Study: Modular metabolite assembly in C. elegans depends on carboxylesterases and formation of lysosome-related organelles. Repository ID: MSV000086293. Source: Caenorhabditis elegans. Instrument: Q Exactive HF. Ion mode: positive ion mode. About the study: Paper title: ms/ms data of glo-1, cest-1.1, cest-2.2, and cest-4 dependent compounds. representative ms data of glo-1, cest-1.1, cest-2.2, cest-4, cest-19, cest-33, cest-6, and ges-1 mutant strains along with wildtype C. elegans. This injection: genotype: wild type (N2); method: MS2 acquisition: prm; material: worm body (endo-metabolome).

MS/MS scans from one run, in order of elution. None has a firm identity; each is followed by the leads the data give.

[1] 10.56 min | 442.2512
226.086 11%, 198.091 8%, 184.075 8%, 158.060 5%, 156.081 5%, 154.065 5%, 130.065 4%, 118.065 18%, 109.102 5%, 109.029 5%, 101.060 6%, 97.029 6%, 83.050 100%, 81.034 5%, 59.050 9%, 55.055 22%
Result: Low-mass fragments fit 156.081 C11H10N+, 118.065 C8H8N+, 109.102 C8H13+, 109.029 C6H5O2+, 101.060 C5H9O2+, 97.029 C5H5O2+, 83.050 C5H7O+, 59.050 C3H7O+. Formula: undetermined. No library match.

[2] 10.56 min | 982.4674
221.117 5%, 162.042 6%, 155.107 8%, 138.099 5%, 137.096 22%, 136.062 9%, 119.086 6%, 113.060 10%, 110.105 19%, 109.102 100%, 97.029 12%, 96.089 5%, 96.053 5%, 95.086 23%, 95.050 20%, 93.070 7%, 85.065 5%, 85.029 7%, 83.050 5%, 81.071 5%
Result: Low-mass fragments fit 162.042 C6H4N5O+, 137.096 C9H13O+, 136.062 C5H6N5+, 119.086 C9H11+, 113.060 C6H9O2+, 109.102 C8H13+, 97.029 C5H5O2+, 95.086 C7H11+, 95.050 C6H7O+, 93.070 C7H9+, 85.065 C5H9O+, 85.029 C4H5O2+, 81.071 C6H9+. Formula: undetermined. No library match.

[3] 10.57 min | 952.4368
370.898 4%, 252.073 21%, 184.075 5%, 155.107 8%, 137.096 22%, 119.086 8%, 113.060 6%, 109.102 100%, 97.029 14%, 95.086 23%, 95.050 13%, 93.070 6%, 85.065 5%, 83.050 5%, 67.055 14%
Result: Low-mass fragments fit 155.107 C9H15O2+, 137.096 C9H13O+, 119.086 C9H11+, 113.060 C6H9O2+, 109.102 C8H13+, 97.029 C5H5O2+, 95.086 C7H11+, 95.050 C6H7O+, 93.070 C7H9+, 67.055 C5H7+. Formula: undetermined. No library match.
